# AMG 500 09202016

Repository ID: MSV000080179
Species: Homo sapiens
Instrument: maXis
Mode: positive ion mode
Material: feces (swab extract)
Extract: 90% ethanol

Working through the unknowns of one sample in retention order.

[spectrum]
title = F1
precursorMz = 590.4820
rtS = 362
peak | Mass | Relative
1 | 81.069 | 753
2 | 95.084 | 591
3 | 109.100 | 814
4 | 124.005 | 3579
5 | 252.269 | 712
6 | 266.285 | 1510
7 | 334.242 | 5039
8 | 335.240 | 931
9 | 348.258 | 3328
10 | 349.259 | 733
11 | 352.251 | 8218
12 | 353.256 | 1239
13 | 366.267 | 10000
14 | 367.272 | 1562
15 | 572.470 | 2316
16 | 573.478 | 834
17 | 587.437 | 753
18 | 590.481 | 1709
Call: Ion C33H68NO5S+, likely [M+H]+ of C33H67NO5S; structure open. Likely class: Fatty Acyls.
Annotated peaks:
  81.069 C6H9+
  109.100 C8H13+
  252.269 C17H34N+
  266.285 C18H36N+
  334.242 C17H36NO3S+
  352.251 C17H38NO4S+
  366.267 C18H40NO4S+
  572.470 C33H66NO4S+ loss of H2O
  590.481 precursor
Ranked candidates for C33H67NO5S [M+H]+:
  2-(hexadecanoylamino)-3-hydroxyheptadecane-1-sulfonic acid, CCCCCCCCCCCCCCCC(=O)NC(CS(=O)(=O)O)C(O)CCCCCCCCCCCCCC: 0.18
  something else: 0.82

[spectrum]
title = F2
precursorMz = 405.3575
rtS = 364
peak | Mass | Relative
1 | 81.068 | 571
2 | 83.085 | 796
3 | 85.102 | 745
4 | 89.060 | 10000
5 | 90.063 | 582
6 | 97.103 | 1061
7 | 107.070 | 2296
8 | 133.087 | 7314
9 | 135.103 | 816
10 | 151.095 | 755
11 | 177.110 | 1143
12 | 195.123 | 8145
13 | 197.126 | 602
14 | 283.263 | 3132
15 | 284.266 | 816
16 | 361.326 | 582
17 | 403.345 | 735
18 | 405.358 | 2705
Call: Ion C23H49O5+, likely [M+H]+ of C23H48O5; structure open. Likely class: Organooxygen compounds. A better scan would help confirm this.
Annotated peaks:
  83.085 C6H11+
  85.102 C6H13+
  107.070 C4H11O3+
  195.123 C8H19O5+
  405.358 precursor
Ranked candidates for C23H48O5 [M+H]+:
  2-[2-[2-(2-pentadecoxyethoxy)ethoxy]ethoxy]ethanol, CCCCCCCCCCCCCCCOCCOCCOCCOCCO: 0.39
  something else: 0.61

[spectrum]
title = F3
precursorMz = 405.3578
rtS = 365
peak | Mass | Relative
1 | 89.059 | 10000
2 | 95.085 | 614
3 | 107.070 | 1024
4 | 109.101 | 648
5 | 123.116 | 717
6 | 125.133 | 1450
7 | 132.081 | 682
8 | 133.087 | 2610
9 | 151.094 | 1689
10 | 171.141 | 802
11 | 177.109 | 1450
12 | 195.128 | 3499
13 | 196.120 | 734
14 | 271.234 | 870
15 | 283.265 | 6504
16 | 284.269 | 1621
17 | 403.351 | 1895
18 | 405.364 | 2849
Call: Composition C23H49O5+; not identified further. A better scan would help confirm this. Much of the strong signal is not assigned to this ion.

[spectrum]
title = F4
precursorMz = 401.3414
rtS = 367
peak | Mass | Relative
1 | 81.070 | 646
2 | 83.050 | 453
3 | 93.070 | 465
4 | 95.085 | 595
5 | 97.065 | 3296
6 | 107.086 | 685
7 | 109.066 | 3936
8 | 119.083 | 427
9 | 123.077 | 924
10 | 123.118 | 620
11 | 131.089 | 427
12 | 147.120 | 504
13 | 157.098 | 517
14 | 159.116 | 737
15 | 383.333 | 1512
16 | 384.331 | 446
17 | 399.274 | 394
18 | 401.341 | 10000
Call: Composition C27H45O2+; not identified further.

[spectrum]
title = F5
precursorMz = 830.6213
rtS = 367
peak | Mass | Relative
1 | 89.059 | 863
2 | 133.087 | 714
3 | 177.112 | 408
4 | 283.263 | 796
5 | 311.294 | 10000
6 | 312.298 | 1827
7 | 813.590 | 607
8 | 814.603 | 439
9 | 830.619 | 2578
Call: [M+NH4]+ of C42H84O14; probably CCCCCCCCCCCCCCCCCC(=O)OCCOCCOCCOCCOCCOCCOCCOCCOCCOCCOCCOCCO or a near isomer. Likely class: Fatty Acyls.
Annotated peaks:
  89.059 C4H9O2+
  133.087 C6H13O3+
  177.112 C8H17O4+
  283.263 C18H35O2+
  311.294 C20H39O2+
  813.590 C42H85O14+ loss of NH3
  830.619 precursor
Ranked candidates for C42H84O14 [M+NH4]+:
  CCCCCCCCCCCCCCCCCC(=O)OCCOCCOCCOCCOCCOCCOCCOCCOCCOCCOCCOCCO: 0.71
  something else: 0.29

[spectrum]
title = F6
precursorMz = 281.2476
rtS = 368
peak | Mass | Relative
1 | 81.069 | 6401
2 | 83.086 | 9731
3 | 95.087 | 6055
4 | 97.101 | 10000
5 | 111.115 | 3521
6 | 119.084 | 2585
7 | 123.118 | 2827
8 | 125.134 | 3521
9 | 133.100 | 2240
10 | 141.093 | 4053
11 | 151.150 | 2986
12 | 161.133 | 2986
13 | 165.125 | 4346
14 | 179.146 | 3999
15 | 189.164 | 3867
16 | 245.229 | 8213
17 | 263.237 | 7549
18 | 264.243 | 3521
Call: Composition C18H33O2+; not identified further. A better scan would help confirm this.

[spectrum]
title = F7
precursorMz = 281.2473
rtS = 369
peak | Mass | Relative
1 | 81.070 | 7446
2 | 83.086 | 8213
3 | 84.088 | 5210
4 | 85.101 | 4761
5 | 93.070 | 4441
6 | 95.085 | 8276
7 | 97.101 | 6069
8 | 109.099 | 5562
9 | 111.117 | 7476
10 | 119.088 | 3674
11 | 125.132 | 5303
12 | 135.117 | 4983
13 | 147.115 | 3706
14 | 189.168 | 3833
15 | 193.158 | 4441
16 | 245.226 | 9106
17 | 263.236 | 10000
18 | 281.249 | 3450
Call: Composition C18H33O2+; not identified further.
Annotated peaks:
  81.070 C6H9+
  83.086 C6H11+
  85.101 C6H13+
  93.070 C7H9+
  95.085 C7H11+
  97.101 C7H13+
  111.117 C8H15+
  125.132 C9H17+
  135.117 C10H15+
  193.158 C13H21O+ loss of C5H12O
  245.226 C18H29+ loss of 2 H2O
  281.249 precursor

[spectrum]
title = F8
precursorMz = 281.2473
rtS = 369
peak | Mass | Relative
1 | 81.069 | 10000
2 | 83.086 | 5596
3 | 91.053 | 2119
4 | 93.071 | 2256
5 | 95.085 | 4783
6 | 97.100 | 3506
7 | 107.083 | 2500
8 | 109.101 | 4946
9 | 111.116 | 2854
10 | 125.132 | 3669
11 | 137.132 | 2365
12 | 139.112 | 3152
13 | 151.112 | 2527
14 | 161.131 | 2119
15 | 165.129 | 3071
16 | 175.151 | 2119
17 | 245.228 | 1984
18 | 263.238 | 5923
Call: Composition C18H33O2+; not identified further.
Annotated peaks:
  83.086 C6H11+
  95.085 C7H11+
  109.101 C8H13+
  111.116 C8H15+
  125.132 C9H17+
  137.132 C10H17+
  139.112 C9H15O+
  151.112 C10H15O+
  263.238 C18H31O+ loss of H2O

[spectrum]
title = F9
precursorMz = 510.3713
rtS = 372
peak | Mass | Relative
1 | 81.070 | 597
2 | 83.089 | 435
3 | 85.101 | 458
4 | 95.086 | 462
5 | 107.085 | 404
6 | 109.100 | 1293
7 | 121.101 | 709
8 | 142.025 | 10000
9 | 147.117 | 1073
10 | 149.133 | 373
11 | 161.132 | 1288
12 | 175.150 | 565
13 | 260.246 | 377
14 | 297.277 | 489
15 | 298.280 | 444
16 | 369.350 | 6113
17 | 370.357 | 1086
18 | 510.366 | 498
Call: Composition C29H53NO4P+; not identified further.

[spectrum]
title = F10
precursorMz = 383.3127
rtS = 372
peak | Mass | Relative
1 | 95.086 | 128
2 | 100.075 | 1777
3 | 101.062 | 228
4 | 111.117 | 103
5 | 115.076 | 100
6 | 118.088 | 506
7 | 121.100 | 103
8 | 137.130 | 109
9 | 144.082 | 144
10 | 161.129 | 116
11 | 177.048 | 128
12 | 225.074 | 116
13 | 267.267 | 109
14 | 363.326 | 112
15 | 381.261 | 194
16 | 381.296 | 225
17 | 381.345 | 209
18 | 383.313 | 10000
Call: Composition C21H44NaO4+; not identified further. Another ion of the same compound would help confirm this.

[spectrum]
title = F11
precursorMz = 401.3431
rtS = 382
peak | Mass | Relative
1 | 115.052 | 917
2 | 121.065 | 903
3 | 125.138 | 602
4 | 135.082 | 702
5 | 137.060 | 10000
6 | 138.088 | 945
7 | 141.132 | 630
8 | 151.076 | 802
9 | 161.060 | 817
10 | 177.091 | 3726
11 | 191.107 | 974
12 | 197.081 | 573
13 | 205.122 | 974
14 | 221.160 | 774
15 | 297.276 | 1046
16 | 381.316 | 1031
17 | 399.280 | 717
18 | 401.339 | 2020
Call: Fragments with one fitting formula: 137.060 C8H9O2+, 121.065 C8H9O+. No formula scored well. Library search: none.

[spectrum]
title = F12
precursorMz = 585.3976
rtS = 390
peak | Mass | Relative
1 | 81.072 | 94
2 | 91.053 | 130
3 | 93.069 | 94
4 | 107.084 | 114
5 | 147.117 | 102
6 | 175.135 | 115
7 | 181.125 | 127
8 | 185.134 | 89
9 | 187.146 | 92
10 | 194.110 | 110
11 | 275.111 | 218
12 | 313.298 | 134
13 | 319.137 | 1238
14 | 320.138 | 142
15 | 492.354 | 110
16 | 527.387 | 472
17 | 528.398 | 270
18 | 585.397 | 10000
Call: Ion formula probably C30H58NaO9+.
Annotated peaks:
  93.069 C7H9+
  147.117 C11H15+
  319.137 C12H24NaO8+
  585.397 precursor

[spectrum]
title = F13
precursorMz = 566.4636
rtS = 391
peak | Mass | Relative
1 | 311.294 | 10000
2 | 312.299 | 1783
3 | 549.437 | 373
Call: [M+NH4]+ of C30H60O8; probably CCCCCCCCCCCCCCCCCC(=O)OCCOCCOCCOCCOCCOCCO or a near isomer. Likely class: Fatty Acyls.
Annotated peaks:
  311.294 C20H39O2+
Ranked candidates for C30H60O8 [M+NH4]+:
  CCCCCCCCCCCCCCCCCC(=O)OCCOCCOCCOCCOCCOCCO: 0.72
  something else: 0.28

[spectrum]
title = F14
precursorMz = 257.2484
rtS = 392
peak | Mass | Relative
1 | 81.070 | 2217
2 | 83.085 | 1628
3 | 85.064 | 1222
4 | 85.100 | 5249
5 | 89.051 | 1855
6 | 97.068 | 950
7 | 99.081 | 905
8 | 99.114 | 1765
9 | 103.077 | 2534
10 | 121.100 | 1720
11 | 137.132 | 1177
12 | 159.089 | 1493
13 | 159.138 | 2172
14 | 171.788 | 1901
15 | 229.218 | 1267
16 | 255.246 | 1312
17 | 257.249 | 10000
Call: Composition C16H33O2+; not identified further. A better scan would help confirm this.
Annotated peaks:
  81.070 C6H9+
  83.085 C6H11+
  85.100 C6H13+
  99.081 C6H11O+
  121.100 C9H13+
  137.132 C10H17+
  159.138 C9H19O2+ loss of C7H14
Ranked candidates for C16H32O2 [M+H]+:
  Methyl pentadecanoate, CCCCCCCCCCCCCCC(=O)OC: 0.31
  Palmitic acid, CCCCCCCCCCCCCCCC(=O)O: 0.05
  Ethyl myristate, CCCCCCCCCCCCCC(=O)OCC: 0.03
  something else: 0.61

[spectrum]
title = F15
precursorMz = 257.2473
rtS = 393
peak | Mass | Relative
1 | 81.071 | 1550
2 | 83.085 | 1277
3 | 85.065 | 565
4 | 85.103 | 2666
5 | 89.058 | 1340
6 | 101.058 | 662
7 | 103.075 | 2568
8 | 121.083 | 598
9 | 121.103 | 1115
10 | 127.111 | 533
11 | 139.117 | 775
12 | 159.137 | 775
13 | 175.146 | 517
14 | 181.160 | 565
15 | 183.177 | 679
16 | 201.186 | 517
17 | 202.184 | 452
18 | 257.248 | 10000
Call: Ion C16H33O2+, likely [M+H]+ of C16H32O2; structure open.

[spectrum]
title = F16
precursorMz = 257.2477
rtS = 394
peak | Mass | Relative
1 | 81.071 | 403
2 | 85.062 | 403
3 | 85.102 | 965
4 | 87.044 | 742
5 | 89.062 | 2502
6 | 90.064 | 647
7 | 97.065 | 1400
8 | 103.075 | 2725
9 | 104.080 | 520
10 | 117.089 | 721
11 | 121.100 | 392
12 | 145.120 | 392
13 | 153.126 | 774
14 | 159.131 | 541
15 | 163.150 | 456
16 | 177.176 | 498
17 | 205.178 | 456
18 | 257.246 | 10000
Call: Fragments with one fitting formula: 87.044 C4H7O2+. No formula scored well. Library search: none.

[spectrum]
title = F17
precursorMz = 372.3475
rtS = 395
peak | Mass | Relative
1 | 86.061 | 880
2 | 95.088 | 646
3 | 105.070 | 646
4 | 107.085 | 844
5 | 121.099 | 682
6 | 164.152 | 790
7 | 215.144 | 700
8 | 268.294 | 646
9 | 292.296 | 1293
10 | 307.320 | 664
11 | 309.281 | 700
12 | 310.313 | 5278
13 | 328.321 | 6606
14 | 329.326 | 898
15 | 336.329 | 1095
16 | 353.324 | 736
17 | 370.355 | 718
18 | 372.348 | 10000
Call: Ion formula probably C22H46NO3+.

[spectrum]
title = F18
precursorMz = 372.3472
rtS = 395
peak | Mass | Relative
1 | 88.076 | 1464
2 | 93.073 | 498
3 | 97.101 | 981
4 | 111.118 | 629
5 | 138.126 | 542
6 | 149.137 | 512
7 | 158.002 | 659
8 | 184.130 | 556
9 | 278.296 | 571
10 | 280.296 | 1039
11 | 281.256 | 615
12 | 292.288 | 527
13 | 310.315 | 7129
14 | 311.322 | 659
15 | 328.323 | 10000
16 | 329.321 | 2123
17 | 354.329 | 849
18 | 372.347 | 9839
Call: Ion formula probably C22H46NO3+. A better scan would help confirm this.

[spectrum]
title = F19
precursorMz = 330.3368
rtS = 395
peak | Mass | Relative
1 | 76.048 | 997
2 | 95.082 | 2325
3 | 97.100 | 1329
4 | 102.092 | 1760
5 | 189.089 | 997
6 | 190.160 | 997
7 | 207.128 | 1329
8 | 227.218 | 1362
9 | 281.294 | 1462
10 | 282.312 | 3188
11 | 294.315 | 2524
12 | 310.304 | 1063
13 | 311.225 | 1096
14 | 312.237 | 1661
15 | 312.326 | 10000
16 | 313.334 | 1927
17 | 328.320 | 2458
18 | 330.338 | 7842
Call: Composition C20H44NO2+; not identified further.

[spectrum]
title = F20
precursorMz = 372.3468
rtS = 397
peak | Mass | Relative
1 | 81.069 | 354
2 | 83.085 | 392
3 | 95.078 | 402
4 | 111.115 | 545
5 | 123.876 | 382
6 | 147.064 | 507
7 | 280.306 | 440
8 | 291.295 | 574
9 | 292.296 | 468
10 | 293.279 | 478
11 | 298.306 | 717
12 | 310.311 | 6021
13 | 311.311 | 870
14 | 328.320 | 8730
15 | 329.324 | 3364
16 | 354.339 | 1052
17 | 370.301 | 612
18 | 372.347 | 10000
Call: Ion formula probably C22H46NO3+. A better scan would help confirm this.
Annotated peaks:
  81.069 C6H9+
  83.085 C6H11+
  310.311 C20H40NO+ loss of C2H6O2
  328.320 C20H42NO2+ loss of C2H4O
  372.347 precursor

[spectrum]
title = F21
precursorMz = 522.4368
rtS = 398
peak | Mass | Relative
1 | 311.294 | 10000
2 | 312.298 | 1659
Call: Composition C28H60NO7+; not identified further. Much of the strong signal is not assigned to this ion.

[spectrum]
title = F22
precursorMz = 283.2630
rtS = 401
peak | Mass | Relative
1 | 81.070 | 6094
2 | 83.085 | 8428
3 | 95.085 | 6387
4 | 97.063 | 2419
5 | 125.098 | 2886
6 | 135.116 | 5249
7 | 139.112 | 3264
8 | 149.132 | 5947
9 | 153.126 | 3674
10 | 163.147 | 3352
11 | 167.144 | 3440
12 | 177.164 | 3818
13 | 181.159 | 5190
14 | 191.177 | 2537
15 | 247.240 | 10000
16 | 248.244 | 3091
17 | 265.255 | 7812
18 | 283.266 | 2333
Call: Composition C18H35O2+; not identified further. A better scan would help confirm this.

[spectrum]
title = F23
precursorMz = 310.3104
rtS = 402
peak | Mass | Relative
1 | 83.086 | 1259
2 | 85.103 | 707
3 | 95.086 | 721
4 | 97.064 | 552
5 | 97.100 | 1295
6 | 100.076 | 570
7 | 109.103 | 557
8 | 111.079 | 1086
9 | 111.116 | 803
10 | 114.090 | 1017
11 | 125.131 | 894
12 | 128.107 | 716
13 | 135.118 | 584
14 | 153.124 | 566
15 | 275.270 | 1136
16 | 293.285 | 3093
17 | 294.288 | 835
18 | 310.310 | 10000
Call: Composition C20H40NO+; not identified further.

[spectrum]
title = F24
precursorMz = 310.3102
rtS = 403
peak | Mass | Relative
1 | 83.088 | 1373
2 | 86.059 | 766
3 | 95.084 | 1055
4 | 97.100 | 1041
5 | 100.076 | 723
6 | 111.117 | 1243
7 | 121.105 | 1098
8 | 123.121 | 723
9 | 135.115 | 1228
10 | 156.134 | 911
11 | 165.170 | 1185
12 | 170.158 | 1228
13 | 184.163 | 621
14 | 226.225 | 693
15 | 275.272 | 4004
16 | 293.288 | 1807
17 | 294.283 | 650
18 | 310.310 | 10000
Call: Composition C20H40NO+; not identified further.

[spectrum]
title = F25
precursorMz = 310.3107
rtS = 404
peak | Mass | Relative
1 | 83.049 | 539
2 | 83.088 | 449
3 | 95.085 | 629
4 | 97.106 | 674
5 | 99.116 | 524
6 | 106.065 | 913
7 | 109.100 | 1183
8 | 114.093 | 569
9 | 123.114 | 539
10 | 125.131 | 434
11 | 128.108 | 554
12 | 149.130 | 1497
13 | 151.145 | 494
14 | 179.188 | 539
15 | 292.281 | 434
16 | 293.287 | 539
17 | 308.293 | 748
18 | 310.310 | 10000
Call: Ion formula probably C20H40NO+.
